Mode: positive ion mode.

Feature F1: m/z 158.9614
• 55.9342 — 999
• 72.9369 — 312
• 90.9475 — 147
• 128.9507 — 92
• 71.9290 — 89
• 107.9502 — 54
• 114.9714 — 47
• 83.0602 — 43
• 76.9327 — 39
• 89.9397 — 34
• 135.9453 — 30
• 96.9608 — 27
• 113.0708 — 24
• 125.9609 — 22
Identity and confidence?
Reads as inorganic or metal-containing ion. Estimated probability 0.80. tR 0.6 min.

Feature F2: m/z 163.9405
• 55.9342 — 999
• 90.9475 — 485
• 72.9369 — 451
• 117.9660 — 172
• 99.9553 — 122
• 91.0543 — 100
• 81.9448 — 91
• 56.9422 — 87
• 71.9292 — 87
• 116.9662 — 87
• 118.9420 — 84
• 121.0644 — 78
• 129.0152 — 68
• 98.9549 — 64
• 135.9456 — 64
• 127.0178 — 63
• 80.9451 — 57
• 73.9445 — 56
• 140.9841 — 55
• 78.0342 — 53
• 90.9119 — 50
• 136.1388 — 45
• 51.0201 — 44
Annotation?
Reads as inorganic or metal-containing ion. Estimated probability 0.80. tR 0.6 min.

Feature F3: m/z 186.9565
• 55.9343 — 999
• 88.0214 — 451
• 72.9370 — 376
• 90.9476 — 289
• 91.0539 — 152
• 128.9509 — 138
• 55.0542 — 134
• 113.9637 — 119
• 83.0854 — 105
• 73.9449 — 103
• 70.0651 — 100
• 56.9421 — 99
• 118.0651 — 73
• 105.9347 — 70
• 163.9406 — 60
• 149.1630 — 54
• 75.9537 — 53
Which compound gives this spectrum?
Reads as inorganic or metal-containing ion. Estimated probability 0.80. tR 0.6 min.

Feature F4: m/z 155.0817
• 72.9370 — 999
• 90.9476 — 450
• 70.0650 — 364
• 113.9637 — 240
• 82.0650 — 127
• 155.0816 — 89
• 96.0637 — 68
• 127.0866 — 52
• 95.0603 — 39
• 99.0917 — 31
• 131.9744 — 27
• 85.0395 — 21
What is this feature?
Tentative composition C7H11N2O2+. Much of the strong signal is not assigned to this ion. tR 0.7 min.

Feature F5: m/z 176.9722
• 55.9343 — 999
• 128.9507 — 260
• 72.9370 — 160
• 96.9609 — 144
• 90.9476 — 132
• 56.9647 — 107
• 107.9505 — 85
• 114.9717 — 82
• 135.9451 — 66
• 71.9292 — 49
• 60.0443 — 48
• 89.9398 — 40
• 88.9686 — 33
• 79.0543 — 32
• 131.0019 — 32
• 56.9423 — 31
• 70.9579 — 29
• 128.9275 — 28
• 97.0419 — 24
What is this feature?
Reads as inorganic or metal-containing ion. Estimated probability 0.80. tR 0.7 min.

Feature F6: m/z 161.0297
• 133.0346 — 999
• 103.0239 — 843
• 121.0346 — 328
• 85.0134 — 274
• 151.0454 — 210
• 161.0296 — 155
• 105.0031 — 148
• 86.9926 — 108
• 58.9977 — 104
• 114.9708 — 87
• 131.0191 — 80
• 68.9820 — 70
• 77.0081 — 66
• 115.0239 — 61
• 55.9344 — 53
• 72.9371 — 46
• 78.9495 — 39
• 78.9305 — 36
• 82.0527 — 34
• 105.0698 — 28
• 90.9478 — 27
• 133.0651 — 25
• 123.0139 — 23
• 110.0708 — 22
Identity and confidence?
Likely magnesium adduct ion: MgC4H9O5+. Estimated probability 0.63. tR 0.7 min.

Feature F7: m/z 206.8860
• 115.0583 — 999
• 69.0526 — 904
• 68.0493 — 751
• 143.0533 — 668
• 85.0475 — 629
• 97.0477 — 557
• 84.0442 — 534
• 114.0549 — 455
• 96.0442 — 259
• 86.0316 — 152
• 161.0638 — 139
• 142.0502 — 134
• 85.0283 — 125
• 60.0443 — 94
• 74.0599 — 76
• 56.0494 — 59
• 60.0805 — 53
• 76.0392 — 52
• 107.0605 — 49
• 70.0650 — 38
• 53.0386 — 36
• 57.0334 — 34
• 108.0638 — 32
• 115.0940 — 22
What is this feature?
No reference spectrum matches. Formula: undetermined. tR 0.8 min.

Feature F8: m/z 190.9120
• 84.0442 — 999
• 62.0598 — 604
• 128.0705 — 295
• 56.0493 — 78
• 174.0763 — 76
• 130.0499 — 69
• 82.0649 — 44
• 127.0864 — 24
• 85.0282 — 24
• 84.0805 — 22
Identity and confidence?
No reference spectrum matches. Formula: undetermined. tR 0.8 min.

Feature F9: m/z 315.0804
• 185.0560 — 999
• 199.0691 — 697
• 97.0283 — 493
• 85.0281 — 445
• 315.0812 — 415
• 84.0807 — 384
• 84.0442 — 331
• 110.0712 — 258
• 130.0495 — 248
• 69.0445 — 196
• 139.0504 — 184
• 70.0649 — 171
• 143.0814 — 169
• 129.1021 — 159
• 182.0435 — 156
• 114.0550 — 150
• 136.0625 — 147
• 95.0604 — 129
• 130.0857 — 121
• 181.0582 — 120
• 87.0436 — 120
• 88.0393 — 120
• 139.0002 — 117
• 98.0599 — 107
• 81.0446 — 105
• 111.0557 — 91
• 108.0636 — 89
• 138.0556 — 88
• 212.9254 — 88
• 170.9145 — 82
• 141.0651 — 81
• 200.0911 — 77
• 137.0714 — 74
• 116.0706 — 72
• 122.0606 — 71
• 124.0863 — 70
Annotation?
[M+Na]+ of C10H16N2O8, probably EDDS, O=C(O)CC(NCCNC(CC(=O)O)C(=O)O)C(=O)O. Class: Carboxylic acids and derivatives. A better scan would help confirm this. Estimated probability 0.71. tR 0.8 min.
Ranked candidates for C10H16N2O8 [M+Na]+: EDDS, O=C(O)CC(NCCNC(CC(=O)O)C(=O)O)C(=O)O, p=0.71; C=C(OO)C(NCCNC(CC(=O)O)C(=O)O)C(=O)O, p=0.03; none of these, p=0.26
Assigned peaks: m/z 69.0445 C3H5N2+; m/z 70.0649 C4H8N+; m/z 81.0446 C4H5N2+; m/z 84.0442 C4H6NO+; m/z 84.0807 C5H10N+; m/z 85.0281 C4H5O2+; m/z 87.0436 C4H7O2+; m/z 88.0393 C3H6NO2+; m/z 95.0604 C5H7N2+; m/z 97.0283 C5H5O2+; m/z 98.0599 C5H8NO+; m/z 111.0557 C5H7N2O+; m/z 114.0550 C5H8NO2+; m/z 116.0706 C5H10NO2+; m/z 122.0606 C7H8NO+; m/z 129.1021 C6H13N2O+; m/z 130.0495 C5H8NO3+; m/z 130.0857 C6H12NO2+; m/z 136.0625 C7H8N2O+•; m/z 137.0714 C7H9N2O+; m/z 138.0556 C7H8NO2+; m/z 139.0002 C4H4NaO4+; m/z 139.0504 C6H7N2O2+; m/z 141.0651 C6H9N2O2+; m/z 143.0814 C6H11N2O2+; m/z 181.0582 C6H10N2NaO3+; m/z 185.0560 C7H9N2O4+; m/z 199.0691 C6H12N2NaO4+; m/z 200.0911 C9H14NO4+; m/z 315.0812 C10H16N2NaO8+ precursor

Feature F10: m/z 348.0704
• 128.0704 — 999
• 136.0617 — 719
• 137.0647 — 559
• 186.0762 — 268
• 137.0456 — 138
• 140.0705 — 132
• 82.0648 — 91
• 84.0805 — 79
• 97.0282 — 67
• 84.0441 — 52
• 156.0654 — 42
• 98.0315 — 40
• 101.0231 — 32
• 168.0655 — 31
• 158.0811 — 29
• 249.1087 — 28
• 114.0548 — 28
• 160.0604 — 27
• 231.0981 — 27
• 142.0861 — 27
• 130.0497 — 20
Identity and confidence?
Tentatively adenosine 5'-monophosphate, Nc1ncnc2c1ncn2C1OC(COP(=O)(O)O)C(O)C1O or a related isomer (C10H14N5O7P, [M+H]+). Estimated probability 0.64. tR 0.8 min.
Ranked candidates for C10H14N5O7P [M+H]+: adenosine 5'-monophosphate, Nc1ncnc2c1ncn2C1OC(COP(=O)(O)O)C(O)C1O, p=0.20; 3'-AMP, Nc1ncnc2c1ncn2C1OC(CO)C(OP(=O)(O)O)C1O, p=0.07; 2'-Adenylic acid, Nc1ncnc2c1ncn2C1OC(CO)C(O)C1OP(=O)(O)O, p=0.07; Nc1ncnc2c1ncn2C1OC(C(O)P(=O)(O)O)C(O)C1O, p=0.04; Nc1ncnc2c1ncn2C1(O)OCC(OCP(=O)(O)O)C1O, p=0.04; none of these, p=0.58
Assigned peaks: m/z 82.0648 C5H8N+; m/z 84.0441 C4H6NO+; m/z 84.0805 C5H10N+; m/z 97.0282 C5H5O2+; m/z 128.0704 C6H10NO2+; m/z 136.0617 C5H6N5+; m/z 137.0456 C5H5N4O+; m/z 186.0762 C8H12NO4+

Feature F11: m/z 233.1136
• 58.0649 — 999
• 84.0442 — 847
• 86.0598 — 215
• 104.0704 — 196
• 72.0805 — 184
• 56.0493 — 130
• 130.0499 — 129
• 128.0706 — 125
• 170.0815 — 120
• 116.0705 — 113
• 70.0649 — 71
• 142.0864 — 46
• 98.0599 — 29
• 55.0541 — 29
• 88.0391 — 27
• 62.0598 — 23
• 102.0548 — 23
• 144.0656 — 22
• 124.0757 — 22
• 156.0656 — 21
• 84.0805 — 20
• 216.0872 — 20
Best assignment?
[M+H]+ of C9H16N2O5, probably gamma-Glutamyl-2-aminobutyric acid, CCC(NC(=O)CCC(N)C(=O)O)C(=O)O. Class: Carboxylic acids and derivatives. Estimated probability 0.80. tR 0.9 min.
Ranked candidates for C9H16N2O5 [M+H]+: gamma-Glutamyl-2-aminobutyric acid, CCC(NC(=O)CCC(N)C(=O)O)C(=O)O, p=0.80; none of these, p=0.20
Assigned peaks: m/z 56.0493 C3H6N+; m/z 58.0649 C3H8N+; m/z 70.0649 C4H8N+; m/z 72.0805 C4H10N+; m/z 84.0442 C4H6NO+; m/z 86.0598 C4H8NO+; m/z 104.0704 C4H10NO2+; m/z 116.0705 C5H10NO2+; m/z 128.0706 C6H10NO2+; m/z 130.0499 C5H8NO3+; m/z 142.0864 C7H12NO2+; m/z 170.0815 C8H12NO3+

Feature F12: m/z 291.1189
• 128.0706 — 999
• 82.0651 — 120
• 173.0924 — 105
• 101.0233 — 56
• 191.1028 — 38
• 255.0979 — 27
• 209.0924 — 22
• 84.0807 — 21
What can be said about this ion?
[M+H]+ of C11H18N2O7; best candidate, uncertain: N-succinyl-LL-2,6-diaminopimelic acid, NC(CCCC(NC(=O)CCC(=O)O)C(=O)O)C(=O)O. Class: Carboxylic acids and derivatives. Estimated probability 0.68. tR 0.9 min.
Ranked candidates for C11H18N2O7 [M+H]+: N-succinyl-LL-2,6-diaminopimelic acid, NC(CCCC(NC(=O)CCC(=O)O)C(=O)O)C(=O)O, p=0.68; none of these, p=0.32
Assigned peaks: m/z 82.0651 C5H8N+; m/z 101.0233 C4H5O3+; m/z 128.0706 C6H10NO2+; m/z 173.0924 C7H13N2O3+

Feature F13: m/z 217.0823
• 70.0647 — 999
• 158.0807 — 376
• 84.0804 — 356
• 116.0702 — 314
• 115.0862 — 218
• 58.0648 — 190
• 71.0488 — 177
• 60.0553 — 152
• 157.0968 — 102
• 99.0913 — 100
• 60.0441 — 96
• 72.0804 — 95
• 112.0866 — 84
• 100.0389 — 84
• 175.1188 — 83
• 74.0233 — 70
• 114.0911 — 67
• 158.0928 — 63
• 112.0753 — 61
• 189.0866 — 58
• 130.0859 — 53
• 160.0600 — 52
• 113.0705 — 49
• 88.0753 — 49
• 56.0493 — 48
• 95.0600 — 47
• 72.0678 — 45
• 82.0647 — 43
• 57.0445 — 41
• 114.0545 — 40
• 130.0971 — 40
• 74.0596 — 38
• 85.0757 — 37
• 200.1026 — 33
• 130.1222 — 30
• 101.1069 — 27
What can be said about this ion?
Tentative composition C8H13N2O5+. Estimated probability 0.63. tR 0.9 min.
Assigned peaks: m/z 56.0493 C3H6N+; m/z 57.0445 C2H5N2+; m/z 58.0648 C3H8N+; m/z 60.0441 C2H6NO+; m/z 70.0647 C4H8N+; m/z 71.0488 C4H7O+; m/z 72.0804 C4H10N+; m/z 74.0233 C2H4NO2+; m/z 82.0647 C5H8N+; m/z 84.0804 C5H10N+; m/z 88.0753 C4H10NO+; m/z 95.0600 C5H7N2+; m/z 99.0913 C5H11N2+; m/z 100.0389 C4H6NO2+; m/z 112.0753 C6H10NO+; m/z 113.0705 C5H9N2O+; m/z 114.0545 C5H8NO2+; m/z 114.0911 C6H12NO+; m/z 115.0862 C5H11N2O+; m/z 116.0702 C5H10NO2+; m/z 130.0859 C6H12NO2+; m/z 158.0807 C7H12NO3+; m/z 160.0600 C6H10NO4+; m/z 189.0866 C7H13N2O4+

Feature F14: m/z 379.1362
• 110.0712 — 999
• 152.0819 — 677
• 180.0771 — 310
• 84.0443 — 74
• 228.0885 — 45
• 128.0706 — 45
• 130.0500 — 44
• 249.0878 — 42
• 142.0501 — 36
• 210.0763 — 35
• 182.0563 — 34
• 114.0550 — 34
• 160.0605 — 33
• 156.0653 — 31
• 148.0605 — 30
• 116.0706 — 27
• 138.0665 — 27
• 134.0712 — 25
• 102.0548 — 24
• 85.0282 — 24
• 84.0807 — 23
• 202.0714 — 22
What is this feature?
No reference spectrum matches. Ranked ion formulas (unconfirmed): C15H19N6O6+, score 0.67. The first would be C15H18N6O6 as [M+H]+. Under C15H19N6O6+: main product ions: 228.0885 C11H10N5O+, 180.0771 C8H10N3O2+, 152.0819 C7H10N3O+, 130.0500 C5H8NO3+, 128.0706 C6H10NO2+, 110.0712 C5H8N3+, 84.0443 C4H6NO+. tR 0.9 min.

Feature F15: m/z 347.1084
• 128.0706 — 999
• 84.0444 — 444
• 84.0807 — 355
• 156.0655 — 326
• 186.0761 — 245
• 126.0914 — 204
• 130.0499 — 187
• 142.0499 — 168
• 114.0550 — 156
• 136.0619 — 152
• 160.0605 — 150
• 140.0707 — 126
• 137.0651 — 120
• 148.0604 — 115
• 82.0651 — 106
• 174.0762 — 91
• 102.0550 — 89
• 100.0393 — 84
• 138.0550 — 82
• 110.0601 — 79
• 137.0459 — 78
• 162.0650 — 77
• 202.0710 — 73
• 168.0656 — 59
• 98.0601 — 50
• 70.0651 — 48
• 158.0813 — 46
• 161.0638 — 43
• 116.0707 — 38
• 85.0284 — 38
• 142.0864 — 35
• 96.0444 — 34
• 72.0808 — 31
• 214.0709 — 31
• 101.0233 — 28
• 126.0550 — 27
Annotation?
Tentative composition C13H19N2O9+. This ion alone may not settle the call. Estimated probability 0.74. tR 0.9 min.
Assigned peaks: m/z 70.0651 C4H8N+; m/z 82.0651 C5H8N+; m/z 84.0444 C4H6NO+; m/z 84.0807 C5H10N+; m/z 98.0601 C5H8NO+; m/z 100.0393 C4H6NO2+; m/z 102.0550 C4H8NO2+; m/z 110.0601 C6H8NO+; m/z 114.0550 C5H8NO2+; m/z 126.0914 C7H12NO+; m/z 128.0706 C6H10NO2+; m/z 130.0499 C5H8NO3+; m/z 138.0550 C7H8NO2+; m/z 140.0707 C7H10NO2+; m/z 142.0499 C6H8NO3+; m/z 148.0604 C5H10NO4+; m/z 156.0655 C7H10NO3+; m/z 158.0813 C7H12NO3+; m/z 160.0605 C6H10NO4+; m/z 168.0656 C8H10NO3+; m/z 174.0762 C7H12NO4+; m/z 186.0761 C8H12NO4+; m/z 202.0710 C8H12NO5+

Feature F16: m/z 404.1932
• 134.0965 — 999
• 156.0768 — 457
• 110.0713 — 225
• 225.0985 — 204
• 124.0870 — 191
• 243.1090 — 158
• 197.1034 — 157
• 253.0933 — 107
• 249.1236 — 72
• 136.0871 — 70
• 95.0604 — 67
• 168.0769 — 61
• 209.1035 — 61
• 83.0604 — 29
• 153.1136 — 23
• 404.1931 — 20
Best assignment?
Tentatively CNC(Cc1ccccc1)C(=O)NC(CNC(Cc1c[nH]cn1)C(=O)O)C(=O)O or a related isomer (C19H25N5O5, [M+H]+). Class: Carboxylic acids and derivatives. Estimated probability 0.68. tR 0.9 min.
Ranked candidates for C19H25N5O5 [M+H]+: CNC(Cc1ccccc1)C(=O)NC(CNC(Cc1c[nH]cn1)C(=O)O)C(=O)O, p=0.68; none of these, p=0.32
Assigned peaks: m/z 95.0604 C5H7N2+; m/z 110.0713 C5H8N3+; m/z 124.0870 C6H10N3+; m/z 134.0965 C9H12N+; m/z 136.0871 C7H10N3+; m/z 156.0768 C6H10N3O2+; m/z 168.0769 C7H10N3O2+; m/z 197.1034 C8H13N4O2+; m/z 209.1035 C9H13N4O2+; m/z 225.0985 C9H13N4O3+; m/z 243.1090 C9H15N4O4+; m/z 249.1236 C13H17N2O3+; m/z 253.0933 C10H13N4O4+; m/z 404.1931 C19H26N5O5+ precursor

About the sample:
Organism: Amycolatopsis japonicum
MS platform: Orbitrap ID-X
Preparation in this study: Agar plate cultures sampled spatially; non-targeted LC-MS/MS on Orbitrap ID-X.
Setting: agar plate
Title: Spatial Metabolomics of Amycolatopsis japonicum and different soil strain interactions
